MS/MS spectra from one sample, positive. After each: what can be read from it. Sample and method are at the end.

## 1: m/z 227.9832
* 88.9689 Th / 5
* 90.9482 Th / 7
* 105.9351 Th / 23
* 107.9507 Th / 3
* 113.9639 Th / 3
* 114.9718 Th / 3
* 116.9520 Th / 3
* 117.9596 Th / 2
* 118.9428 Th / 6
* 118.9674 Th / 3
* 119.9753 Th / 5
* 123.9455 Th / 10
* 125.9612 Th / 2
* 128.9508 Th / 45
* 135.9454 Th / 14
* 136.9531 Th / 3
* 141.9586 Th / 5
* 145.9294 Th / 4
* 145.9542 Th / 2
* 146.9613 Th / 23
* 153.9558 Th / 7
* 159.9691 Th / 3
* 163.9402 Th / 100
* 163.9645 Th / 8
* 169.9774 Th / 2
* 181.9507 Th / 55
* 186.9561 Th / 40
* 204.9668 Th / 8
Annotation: Likely inorganic or metal-containing ion. It comes off at 331 s.

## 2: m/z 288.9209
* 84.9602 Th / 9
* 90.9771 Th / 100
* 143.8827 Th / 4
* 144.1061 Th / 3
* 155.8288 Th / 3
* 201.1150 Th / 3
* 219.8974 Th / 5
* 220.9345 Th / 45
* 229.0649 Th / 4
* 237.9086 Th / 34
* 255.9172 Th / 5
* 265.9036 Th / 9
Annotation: Likely inorganic or metal-containing ion. It comes off at 342 s.

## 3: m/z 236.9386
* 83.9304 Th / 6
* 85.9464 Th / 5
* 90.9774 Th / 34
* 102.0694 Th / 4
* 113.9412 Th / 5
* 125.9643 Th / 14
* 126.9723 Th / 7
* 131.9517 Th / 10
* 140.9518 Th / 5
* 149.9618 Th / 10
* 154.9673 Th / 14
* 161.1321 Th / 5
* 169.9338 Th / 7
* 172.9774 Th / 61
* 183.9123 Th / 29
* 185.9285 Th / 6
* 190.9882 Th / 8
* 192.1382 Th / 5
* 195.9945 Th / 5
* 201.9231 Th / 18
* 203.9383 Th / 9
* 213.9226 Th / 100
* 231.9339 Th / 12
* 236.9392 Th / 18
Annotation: Likely inorganic or metal-containing ion. It comes off at 335 s.

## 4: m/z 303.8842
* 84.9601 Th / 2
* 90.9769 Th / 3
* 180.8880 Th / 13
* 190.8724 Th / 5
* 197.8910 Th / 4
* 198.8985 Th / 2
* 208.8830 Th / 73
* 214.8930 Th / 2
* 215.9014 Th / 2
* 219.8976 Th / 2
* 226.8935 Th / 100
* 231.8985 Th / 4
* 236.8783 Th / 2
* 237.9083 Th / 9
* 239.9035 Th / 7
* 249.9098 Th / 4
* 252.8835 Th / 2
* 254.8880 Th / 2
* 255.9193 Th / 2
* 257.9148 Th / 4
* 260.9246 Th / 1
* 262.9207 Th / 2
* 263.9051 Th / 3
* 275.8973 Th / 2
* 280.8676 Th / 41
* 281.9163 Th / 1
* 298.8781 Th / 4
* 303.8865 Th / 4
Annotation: Likely inorganic or metal-containing ion. It comes off at 328 s.

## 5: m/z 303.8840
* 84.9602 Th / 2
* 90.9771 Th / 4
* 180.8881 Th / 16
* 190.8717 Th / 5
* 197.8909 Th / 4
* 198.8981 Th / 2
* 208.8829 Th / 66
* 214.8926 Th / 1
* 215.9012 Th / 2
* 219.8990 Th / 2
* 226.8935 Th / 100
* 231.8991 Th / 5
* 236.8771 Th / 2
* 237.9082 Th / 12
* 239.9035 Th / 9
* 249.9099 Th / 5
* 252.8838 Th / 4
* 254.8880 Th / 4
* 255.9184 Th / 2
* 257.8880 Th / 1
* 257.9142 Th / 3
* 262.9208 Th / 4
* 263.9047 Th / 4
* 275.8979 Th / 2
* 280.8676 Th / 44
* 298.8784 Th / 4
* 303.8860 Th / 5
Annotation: Likely inorganic or metal-containing ion. It comes off at 344 s.

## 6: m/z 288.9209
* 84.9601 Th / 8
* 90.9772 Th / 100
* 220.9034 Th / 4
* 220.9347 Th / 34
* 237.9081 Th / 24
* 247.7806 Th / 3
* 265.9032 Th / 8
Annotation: Likely inorganic or metal-containing ion. It comes off at 337 s.

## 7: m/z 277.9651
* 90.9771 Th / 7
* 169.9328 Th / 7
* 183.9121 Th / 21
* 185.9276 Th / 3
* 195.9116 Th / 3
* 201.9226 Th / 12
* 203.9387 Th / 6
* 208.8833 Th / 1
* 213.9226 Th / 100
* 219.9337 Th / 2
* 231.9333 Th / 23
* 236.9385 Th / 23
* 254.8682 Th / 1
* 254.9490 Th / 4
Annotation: Likely inorganic or metal-containing ion. It comes off at 332 s.

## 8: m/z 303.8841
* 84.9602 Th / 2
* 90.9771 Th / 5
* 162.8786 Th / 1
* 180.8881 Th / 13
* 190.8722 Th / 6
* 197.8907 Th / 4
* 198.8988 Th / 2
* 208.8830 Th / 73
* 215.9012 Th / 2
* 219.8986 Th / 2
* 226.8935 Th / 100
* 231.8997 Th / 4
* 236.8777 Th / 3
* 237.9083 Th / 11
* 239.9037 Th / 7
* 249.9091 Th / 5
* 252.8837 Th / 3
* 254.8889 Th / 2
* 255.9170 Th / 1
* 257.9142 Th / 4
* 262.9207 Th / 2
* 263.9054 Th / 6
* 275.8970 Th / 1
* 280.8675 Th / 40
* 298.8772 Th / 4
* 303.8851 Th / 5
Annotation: Likely inorganic or metal-containing ion. It comes off at 333 s.

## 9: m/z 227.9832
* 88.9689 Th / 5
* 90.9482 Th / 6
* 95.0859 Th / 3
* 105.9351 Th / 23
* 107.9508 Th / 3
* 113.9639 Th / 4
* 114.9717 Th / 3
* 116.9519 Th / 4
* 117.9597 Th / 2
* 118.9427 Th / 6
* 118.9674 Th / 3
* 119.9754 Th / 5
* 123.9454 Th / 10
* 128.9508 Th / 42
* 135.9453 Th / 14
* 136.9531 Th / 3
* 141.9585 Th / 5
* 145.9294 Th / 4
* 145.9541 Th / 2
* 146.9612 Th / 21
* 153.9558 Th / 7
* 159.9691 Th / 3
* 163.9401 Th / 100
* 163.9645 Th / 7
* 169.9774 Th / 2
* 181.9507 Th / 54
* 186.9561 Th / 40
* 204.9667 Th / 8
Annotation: Likely inorganic or metal-containing ion. It comes off at 341 s.

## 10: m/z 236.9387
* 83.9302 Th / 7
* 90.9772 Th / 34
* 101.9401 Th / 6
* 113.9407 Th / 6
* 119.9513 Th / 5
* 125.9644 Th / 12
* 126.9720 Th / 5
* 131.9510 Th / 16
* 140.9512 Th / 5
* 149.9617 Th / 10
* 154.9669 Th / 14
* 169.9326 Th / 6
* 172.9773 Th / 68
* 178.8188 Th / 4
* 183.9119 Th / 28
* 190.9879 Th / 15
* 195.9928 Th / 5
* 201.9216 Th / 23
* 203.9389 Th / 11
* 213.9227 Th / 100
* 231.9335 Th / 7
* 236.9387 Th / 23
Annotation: Likely inorganic or metal-containing ion. It comes off at 340 s.

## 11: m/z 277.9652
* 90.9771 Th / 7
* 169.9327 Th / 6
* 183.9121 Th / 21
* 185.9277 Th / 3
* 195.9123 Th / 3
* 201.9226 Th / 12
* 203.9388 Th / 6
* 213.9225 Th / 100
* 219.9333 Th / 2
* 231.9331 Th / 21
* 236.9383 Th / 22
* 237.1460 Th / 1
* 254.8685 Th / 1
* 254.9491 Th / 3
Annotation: Likely inorganic or metal-containing ion. It comes off at 338 s.

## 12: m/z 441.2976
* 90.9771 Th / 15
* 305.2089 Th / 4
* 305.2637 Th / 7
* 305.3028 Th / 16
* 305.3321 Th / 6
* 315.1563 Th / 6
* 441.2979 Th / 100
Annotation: Ion formula probably C26H42NaO4+. A better scan would help confirm this. It comes off at 333 s.

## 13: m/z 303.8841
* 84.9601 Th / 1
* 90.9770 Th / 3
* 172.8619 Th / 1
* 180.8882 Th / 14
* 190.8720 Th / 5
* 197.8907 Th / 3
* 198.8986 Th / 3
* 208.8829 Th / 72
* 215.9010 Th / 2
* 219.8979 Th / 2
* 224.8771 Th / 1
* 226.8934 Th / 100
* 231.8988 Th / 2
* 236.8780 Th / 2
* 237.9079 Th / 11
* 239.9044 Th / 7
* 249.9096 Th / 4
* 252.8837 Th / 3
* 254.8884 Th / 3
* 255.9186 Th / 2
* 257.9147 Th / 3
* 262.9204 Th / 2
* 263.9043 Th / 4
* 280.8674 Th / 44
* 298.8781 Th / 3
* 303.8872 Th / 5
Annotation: Likely inorganic or metal-containing ion. It comes off at 339 s.

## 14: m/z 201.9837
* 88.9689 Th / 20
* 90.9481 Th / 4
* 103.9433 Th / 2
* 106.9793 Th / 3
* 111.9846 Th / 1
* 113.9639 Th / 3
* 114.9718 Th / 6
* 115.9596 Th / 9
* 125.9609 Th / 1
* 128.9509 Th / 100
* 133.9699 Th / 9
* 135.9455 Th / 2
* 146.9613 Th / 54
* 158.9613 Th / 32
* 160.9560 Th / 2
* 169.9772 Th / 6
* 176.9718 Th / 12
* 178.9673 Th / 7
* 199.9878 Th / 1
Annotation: Likely inorganic or metal-containing ion. It comes off at 330 s.

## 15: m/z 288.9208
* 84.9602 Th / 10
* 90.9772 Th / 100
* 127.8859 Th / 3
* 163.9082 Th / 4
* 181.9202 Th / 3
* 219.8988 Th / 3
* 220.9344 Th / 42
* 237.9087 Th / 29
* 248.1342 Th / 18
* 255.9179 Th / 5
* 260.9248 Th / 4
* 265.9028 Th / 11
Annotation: Likely inorganic or metal-containing ion. It comes off at 331 s.

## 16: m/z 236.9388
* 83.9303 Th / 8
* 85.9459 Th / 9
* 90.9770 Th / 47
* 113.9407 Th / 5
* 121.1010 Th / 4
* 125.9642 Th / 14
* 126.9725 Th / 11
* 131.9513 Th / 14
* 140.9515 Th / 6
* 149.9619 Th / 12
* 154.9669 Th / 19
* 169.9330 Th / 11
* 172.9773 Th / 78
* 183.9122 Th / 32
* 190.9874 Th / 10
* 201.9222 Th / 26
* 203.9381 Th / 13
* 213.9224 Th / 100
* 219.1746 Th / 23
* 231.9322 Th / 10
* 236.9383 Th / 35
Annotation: Likely inorganic or metal-containing ion. It comes off at 330 s.

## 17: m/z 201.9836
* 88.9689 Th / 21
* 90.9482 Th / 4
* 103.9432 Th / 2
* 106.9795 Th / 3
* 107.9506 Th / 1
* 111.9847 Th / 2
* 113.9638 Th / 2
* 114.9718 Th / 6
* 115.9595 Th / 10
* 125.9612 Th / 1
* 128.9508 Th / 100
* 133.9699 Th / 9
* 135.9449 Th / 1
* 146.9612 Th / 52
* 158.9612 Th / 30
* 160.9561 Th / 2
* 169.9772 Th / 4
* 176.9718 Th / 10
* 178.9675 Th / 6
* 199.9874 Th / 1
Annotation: Likely inorganic or metal-containing ion. It comes off at 344 s.

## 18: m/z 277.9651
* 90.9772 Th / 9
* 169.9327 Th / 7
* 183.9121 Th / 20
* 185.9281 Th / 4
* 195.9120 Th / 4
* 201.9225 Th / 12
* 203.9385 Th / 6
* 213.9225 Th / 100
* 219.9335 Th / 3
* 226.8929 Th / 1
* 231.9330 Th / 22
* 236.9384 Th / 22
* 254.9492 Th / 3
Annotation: Likely inorganic or metal-containing ion. It comes off at 343 s.

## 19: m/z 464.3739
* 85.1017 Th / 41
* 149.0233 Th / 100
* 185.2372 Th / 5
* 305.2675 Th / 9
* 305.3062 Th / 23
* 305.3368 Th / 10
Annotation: Likely formula C28H46O4 ([M+NH4]+, ion C28H50NO4+). Class: Benzene and substituted derivatives. It comes off at 333 s.
Possible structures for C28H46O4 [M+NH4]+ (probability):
  Didecyl phthalate, CCCCCCCCCCOC(=O)c1ccccc1C(=O)OCCCCCCCCCC, p=30%
  other, p=70%

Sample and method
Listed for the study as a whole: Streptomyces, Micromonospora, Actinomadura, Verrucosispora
Instrument: Q Exactive
Medium: medium A1
Time: 7 days
Material: bacterial culture crude extract
Strain: PTE-070
Method: Q Exactive, C18, positive mode
Extract: ethyl acetate
Dataset: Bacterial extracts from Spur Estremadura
